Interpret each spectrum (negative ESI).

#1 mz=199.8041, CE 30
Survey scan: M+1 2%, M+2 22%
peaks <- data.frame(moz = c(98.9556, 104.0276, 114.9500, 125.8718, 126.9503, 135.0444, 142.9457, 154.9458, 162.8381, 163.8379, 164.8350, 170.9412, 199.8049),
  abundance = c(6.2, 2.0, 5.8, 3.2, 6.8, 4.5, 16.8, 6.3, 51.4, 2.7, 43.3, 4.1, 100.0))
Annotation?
Likely inorganic or metal-containing ion. Retention 235 s.

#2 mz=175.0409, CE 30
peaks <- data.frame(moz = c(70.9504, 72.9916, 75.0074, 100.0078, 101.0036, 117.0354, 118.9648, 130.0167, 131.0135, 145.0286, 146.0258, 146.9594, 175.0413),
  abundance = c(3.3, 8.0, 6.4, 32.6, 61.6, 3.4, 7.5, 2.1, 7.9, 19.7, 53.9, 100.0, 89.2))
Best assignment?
Mass differences fit CH2O to 145.0286, C2H5NO2 to 100.0078. Retention 235 s.

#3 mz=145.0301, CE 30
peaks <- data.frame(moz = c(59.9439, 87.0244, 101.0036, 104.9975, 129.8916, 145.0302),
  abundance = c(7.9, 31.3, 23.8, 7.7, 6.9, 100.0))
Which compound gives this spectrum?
Ion formula probably C2H5N6S-. Retention 197 s.

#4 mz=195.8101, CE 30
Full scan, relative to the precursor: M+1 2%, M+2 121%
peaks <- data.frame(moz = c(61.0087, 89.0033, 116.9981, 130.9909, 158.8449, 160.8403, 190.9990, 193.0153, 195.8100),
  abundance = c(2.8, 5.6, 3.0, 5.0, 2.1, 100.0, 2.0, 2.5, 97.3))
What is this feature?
Likely inorganic or metal-containing ion. Retention 212 s.

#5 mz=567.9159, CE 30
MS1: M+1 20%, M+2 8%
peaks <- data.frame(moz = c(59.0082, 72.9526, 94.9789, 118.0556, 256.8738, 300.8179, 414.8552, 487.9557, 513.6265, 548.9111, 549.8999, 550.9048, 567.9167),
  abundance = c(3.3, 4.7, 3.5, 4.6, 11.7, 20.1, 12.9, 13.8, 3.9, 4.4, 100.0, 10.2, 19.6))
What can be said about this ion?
Likely inorganic or metal-containing ion. Retention 233 s.

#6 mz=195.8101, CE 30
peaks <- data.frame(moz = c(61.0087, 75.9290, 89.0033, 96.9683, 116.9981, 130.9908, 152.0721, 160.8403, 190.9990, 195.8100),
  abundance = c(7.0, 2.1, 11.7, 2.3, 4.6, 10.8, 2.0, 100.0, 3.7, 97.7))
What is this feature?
Likely inorganic or metal-containing ion. The spectrum may be mixed. Retention 234 s.

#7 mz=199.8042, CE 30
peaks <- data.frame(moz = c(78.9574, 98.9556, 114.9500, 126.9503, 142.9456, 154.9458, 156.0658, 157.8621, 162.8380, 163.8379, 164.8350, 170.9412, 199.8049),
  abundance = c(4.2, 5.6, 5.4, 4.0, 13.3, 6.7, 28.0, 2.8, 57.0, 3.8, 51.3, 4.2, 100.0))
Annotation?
Likely inorganic or metal-containing ion. Retention 199 s.

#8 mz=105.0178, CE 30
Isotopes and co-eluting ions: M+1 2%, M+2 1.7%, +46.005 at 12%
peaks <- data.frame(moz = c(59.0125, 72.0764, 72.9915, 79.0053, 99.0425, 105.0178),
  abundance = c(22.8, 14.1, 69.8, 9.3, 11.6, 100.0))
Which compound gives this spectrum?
Mass differences fit CH4O to 72.9915, CH2O2 to 59.0125. Retention 204 s.

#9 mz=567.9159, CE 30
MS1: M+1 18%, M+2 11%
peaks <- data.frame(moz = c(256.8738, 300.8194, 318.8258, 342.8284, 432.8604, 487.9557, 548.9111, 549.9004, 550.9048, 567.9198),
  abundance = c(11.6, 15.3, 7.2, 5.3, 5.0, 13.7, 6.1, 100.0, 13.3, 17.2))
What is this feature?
Likely inorganic or metal-containing ion. Retention 188 s.

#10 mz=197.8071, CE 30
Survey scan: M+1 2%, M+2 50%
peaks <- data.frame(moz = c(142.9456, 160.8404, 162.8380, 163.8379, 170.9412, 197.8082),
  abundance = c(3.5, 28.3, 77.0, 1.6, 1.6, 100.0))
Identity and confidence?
Likely inorganic or metal-containing ion. Retention 189 s.

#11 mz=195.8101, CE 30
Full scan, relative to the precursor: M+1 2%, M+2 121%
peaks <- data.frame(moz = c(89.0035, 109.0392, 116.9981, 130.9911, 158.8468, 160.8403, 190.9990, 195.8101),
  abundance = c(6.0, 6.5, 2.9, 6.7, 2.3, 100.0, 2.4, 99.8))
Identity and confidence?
Likely inorganic or metal-containing ion. Retention 223 s.

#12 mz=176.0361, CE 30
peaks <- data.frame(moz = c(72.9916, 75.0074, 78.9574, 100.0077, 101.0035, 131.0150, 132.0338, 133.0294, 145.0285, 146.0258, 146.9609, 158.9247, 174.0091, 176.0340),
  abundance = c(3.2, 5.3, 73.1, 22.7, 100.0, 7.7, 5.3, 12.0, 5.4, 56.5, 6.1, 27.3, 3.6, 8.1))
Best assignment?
Mass differences fit HNCO to 133.0294, C2H5NO2 to 101.0035. Retention 185 s.

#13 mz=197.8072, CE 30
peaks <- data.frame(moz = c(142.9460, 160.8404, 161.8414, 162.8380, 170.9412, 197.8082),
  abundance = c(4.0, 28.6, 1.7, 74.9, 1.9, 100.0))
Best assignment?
Likely inorganic or metal-containing ion. Retention 200 s.

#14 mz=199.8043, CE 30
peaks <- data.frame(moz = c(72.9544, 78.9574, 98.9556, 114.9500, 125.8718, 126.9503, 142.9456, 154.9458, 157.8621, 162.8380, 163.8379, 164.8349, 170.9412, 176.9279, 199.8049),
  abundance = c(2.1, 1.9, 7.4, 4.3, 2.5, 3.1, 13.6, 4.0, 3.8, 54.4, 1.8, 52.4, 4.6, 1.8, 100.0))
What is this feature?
Likely inorganic or metal-containing ion. Retention 221 s.

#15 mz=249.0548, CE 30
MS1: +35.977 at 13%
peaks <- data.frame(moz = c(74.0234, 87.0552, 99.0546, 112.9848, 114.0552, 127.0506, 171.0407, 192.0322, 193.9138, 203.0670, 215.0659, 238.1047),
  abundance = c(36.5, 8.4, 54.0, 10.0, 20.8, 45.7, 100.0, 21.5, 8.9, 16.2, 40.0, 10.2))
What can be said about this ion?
Mass differences fit H2S to 215.0659. Retention 190 s.

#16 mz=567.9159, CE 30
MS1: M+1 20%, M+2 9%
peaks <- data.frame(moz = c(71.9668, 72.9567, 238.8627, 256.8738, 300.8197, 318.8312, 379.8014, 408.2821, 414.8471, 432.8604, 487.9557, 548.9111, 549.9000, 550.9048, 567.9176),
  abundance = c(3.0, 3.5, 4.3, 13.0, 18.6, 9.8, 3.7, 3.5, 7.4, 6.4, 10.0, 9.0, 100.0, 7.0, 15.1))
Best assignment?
Likely inorganic or metal-containing ion. Retention 209 s.

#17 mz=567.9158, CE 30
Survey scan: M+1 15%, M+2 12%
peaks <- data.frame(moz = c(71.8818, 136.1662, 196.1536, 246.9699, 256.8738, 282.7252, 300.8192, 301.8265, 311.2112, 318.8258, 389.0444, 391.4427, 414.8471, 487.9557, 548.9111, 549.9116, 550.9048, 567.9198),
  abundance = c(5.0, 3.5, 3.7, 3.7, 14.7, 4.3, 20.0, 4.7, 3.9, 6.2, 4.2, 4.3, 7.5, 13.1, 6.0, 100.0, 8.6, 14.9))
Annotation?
Likely inorganic or metal-containing ion. Retention 199 s.

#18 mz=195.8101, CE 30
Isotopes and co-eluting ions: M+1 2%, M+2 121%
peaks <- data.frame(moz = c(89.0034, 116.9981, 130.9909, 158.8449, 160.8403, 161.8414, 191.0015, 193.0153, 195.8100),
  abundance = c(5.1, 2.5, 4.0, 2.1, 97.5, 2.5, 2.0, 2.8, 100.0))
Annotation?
Likely inorganic or metal-containing ion. Retention 202 s.

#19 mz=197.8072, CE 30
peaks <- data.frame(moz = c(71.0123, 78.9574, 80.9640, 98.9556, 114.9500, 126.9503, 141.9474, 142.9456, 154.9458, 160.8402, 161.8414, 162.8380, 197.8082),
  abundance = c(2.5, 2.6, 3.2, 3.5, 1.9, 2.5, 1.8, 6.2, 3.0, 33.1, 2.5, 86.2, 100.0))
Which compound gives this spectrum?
Likely inorganic or metal-containing ion. Retention 234 s.

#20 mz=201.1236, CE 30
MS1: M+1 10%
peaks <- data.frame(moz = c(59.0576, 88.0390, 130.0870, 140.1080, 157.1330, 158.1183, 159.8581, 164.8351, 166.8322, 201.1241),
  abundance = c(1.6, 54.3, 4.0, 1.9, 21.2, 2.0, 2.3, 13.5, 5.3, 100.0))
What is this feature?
C9H17N2O3-; most likely C9H18N2O3 as [M-H]-. No structure assigned. Retention 187 s.
Peak assignments: m/z 201.1241 precursor; m/z 157.1330 C8H17N2O- loss of CO2; m/z 130.0870 C6H12NO2- loss of C3H5NO; m/z 88.0390 C3H6NO2-

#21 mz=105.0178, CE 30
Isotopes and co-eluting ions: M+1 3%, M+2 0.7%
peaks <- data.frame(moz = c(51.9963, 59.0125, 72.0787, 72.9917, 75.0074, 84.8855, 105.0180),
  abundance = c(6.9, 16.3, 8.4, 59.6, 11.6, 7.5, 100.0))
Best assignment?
Mass differences fit CH2O to 75.0074, CH4O to 72.9917, CH2O2 to 59.0125. Retention 194 s.

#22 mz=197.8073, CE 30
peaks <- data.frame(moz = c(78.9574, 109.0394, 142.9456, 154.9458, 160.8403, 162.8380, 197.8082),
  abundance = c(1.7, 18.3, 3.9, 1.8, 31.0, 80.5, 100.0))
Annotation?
Likely inorganic or metal-containing ion. Retention 221 s.

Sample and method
Source: Homo sapiens
MS platform: Agilent 6545 QTOF
Study design: Metabolomic profiling of triple-negative breast cancer MDA-MB-231 cells with or without knockdown of the histone demethylase KDM2B. Control (empty vector) and shKDM2B cells were compared, with four biological replicates each, in positive and negative ionization modes.
Run details: genotype: control (empty vector); material: breast cancer cells; extract: 80% methanol; strain: MDA-MB-231; chromatography: Reversed phase; Agilent InfityLab Poroshell 120 SB-C18 (100 x 2.1mm, 2.7um)
Study: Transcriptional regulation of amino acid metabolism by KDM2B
